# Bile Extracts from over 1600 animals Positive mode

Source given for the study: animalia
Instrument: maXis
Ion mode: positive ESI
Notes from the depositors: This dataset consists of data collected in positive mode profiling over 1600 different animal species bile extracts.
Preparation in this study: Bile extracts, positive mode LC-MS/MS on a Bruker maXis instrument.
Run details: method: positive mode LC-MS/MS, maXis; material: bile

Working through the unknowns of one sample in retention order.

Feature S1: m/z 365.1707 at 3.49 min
166.0838,31
212.0949,12 (C13H12N2O+•)
213.0986,17 (C10H15NO4+•)
214.1058,16 (C10H16NO4+)
226.0623,13
227.0820,12
227.1147,27 (C11H17NO4+•)
229.0881,10 (C17H11N+•)
238.0804,14
239.0924,16 (C15H13NO2+•)
240.0937,19
241.0964,100
242.1025,15
255.1113,92 (C15H15N2O2+)
256.1180,15 (C12H18NO5+)
273.0926,11
273.1230,39 (C15H17N2O3+)
283.1090,56
287.1371,35 (C16H19N2O3+)
288.1374,18
301.1173,30 (C16H17N2O4+)
315.1264,14
Likely formula C18H24N2O6 ([M+H]+, ion C18H25N2O6+). Confidence 0.83.

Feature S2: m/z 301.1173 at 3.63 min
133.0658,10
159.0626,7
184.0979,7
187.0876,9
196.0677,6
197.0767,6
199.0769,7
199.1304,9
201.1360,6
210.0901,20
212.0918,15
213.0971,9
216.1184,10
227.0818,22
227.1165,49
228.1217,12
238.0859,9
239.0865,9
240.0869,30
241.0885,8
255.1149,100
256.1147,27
Likely formula C16H16N2O4 ([M+H]+, ion C16H17N2O4+).

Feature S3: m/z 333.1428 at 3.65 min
182.0928,3
199.0844,2
210.0909,8 (C14H12NO+)
211.0973,2
212.0986,6
213.1032,4
226.0795,3
227.0830,11
227.1177,22 (C14H15N2O+)
228.1184,4
237.1058,3
238.0824,4
240.0887,11 (C14H12N2O2+•)
241.0986,8
242.1035,4
255.1118,100 (C15H15N2O2+)
256.1151,20
257.1240,3
268.0799,4
273.1246,3
283.1095,6
301.1196,5
Likely formula C17H20N2O5 ([M+H]+, ion C17H21N2O5+). Confidence 0.90.

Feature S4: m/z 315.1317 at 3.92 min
166.0832,6
182.0979,10
183.0938,10
184.1001,11 (C12H12N2+•)
186.0836,9
197.1153,6
199.1182,18
210.0921,8
211.0881,10
212.0891,14
213.1048,9
214.0971,9
227.1186,100 (C14H15N2O+)
228.1217,17
229.1277,10
240.0939,13
242.1244,8
253.1314,16 (C16H17N2O+)
255.1104,49 (C15H15N2O2+)
256.1222,14
269.1298,13
287.1357,10 (C16H19N2O3+)
Likely formula C17H18N2O4 ([M+H]+, ion C17H19N2O4+). Confidence 0.87.

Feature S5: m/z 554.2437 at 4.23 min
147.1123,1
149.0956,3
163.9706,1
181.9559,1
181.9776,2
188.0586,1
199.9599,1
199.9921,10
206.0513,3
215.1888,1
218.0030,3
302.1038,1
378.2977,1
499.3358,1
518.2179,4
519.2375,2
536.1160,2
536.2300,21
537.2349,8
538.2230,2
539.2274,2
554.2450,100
Best ion formula, uncertain: C29H36N3O8+. A better scan would help confirm this.

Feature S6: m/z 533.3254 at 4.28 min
107.0817,11 (C3H11N2O2+)
126.0196,28
135.1174,12 (C10H15+)
147.1157,20 (C11H15+)
149.1285,13 (C6H17N2O2+)
161.1312,13 (C12H17+)
175.1480,19 (C13H19+)
189.1618,15 (C14H21+)
201.1322,13
201.1629,41 (C15H21+)
215.1807,17 (C13H27S+)
224.0571,18 (C7H14NO5S+)
255.2103,20 (C19H27+)
309.2574,16
337.2547,26
462.2661,33 (C26H40NO4S+)
463.2704,11
480.2763,96 (C26H42NO5S+)
481.2833,26 (C26H43NO5S+•)
518.2251,100
519.2100,18
519.2344,19
Ion formula C26H49N2O7S+; adduct and structure open. Likely class: Steroids and steroid derivatives. Confidence 1.00.

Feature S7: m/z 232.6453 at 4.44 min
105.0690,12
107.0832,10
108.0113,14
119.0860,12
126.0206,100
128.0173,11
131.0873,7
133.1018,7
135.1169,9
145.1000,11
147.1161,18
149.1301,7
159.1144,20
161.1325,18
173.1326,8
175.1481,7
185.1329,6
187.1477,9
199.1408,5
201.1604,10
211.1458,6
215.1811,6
Unknown.

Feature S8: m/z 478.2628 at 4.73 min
126.0201,100
145.0988,27
147.1149,29
157.1009,30 (C12H13+)
159.1174,38 (C12H15+)
161.1284,25
163.1073,26
173.1299,39
175.1106,33 (C12H15O+)
175.1467,50 (C13H19+)
177.1277,32 (C12H17O+)
185.1310,27 (C14H17+)
189.1273,24 (C13H17O+)
199.1482,39 (C15H19+)
201.1640,51 (C15H21+)
208.0621,78 (C7H14NO4S+)
217.1591,77 (C15H21O+)
335.2336,65 (C24H31O+)
339.2624,30
342.1761,32
353.2441,95 (C24H33O2+)
478.2632,41 (C26H40NO5S+ (precursor))
Likely formula C26H39NO5S ([M+H]+, ion C26H40NO5S+). Likely class: Steroids and steroid derivatives. Confidence 0.89.
Candidates, with the chance of each: CC(CCC(=O)NCCS(=O)(=O)O)C1CCC2C3C=CC4=CC(=O)CCC4(C)C3CCC12C as [M+H]+ (in silico): 17% | CC(CCC(=O)NCCS(=O)(=O)O)C1CCC2C3C(O)CC4=CC(=O)CCC4(C)C3CCC12C as [M+H-H2O]+: 6% | other: 77%

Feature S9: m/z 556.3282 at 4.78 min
126.0204,21 (C2H8NO3S+)
145.0964,10
157.0972,9
173.1304,8
187.1483,10 (C14H19+)
248.0933,100 (C10H18NO4S+)
249.0886,11 (C17H13O2+)
250.1094,9 (C10H20NO4S+)
251.1735,8
253.1941,53 (C19H25+)
254.1995,13
271.2079,17 (C16H31OS+)
377.2831,18
457.3247,9
475.3360,24
502.2405,8
502.2929,24
503.2931,13
534.2115,22
535.2070,8
536.2298,12
554.2454,23
Best ion formula, uncertain: C29H50NO7S+. Likely class: Steroids and steroid derivatives. Confidence 0.54.

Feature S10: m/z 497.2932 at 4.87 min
126.0194,62
135.1172,26 (C10H15+)
145.1000,30 (C11H13+)
147.1150,51
148.0012,36
149.1304,28
159.1146,52
161.1329,43 (C12H17+)
175.1449,42
199.1449,28
201.1620,100 (C15H21+)
208.0620,53
211.1473,27 (C16H19+)
213.1612,37
215.1788,48 (C16H23+)
339.2657,82 (C24H35O+)
381.3146,85 (C24H45OS+)
382.3142,26
399.3240,68 (C27H43O2+)
400.3246,32
417.3390,40
464.2796,96
Likely formula C27H48O8S ([M+H-2H2O]+, ion C27H45O6S+). Likely class: Steroids and steroid derivatives. A better scan would help confirm this. Confidence 0.75.
Candidates for C27H48O8S [M+H-2H2O]+, with the chance of each: CC(COS(=O)(=O)O)C(O)CCC(C)C1CCC2C3C(O)CC4CC(O)CCC4(C)C3CC(O)C12C: 4% | CC(CO)C(CCC(C)C1CCC2C3C(O)CC4CC(O)CCC4(C)C3CC(O)C12C)OS(=O)(=O)O (in silico): 3% | 5b-Cyprinol sulfate, CC(CCCC(CO)COS(=O)(=O)O)C1CCC2C3C(O)CC4CC(O)CCC4(C)C3CC(O)C12C: 3% | other: 90%

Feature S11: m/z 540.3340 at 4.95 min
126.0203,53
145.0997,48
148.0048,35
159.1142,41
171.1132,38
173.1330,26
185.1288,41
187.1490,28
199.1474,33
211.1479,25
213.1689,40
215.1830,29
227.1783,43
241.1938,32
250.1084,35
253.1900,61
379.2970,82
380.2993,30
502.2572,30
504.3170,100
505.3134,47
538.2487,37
Ion formula C29H50NO6S+; adduct and structure open. A better scan would help confirm this.

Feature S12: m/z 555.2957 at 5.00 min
126.0183,14
145.0994,7 (C11H13+)
159.1157,15 (C12H15+)
161.1322,7 (C12H17+)
199.1474,8 (C15H19+)
201.1608,12
236.0563,9
253.1911,9
255.2120,13 (C16H31S+)
321.2579,8
379.3000,17
439.3121,17
455.3175,24
456.3163,8
457.3288,100 (C27H46NaO4+)
458.3319,32
459.3397,7 (C27H48NaO4+)
473.3188,8 (C27H46NaO5+)
475.3435,24
476.3426,11
502.2958,21 (C26H46O7S+•)
504.3144,25
Likely formula C27H48O8S ([M+Na]+, ion C27H48NaO8S+). Likely class: Steroids and steroid derivatives. A better scan would help confirm this. Confidence 0.71.

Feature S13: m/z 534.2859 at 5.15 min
148.0027,100
149.0022,3
149.9991,4
337.2489,2
359.2316,5
484.2470,37
485.2499,13
486.2500,4
502.2557,6 (C26H41NNaO5S+)
Best ion formula, uncertain: C27H45NNaO6S+. This ion alone may not settle the call. Confidence 0.69.

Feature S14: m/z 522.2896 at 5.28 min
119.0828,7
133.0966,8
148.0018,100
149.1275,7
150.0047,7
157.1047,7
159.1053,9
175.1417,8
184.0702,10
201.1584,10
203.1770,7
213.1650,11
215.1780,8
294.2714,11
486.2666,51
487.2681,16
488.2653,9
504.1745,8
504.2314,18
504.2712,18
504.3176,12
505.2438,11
Mass differences fit 2 H2O to 486.2666. Small ions: 149.1275 C6H17N2O2+.

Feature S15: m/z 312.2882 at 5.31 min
95.0856,3
126.0928,3
137.1294,2
145.0937,2
161.1301,2
238.2065,2
251.2477,2
262.2622,2
264.2647,17
265.2693,5
266.2319,3
266.2806,28
267.2898,5
274.2595,3
276.2685,12 (C19H34N+)
294.2083,4
294.2773,100 (C19H36NO+)
295.1914,3
295.2811,17
312.2871,17 (C19H38NO2+ (precursor))
Ion formula C19H38NO2+; adduct and structure open. A better scan would help confirm this. Confidence 0.98.
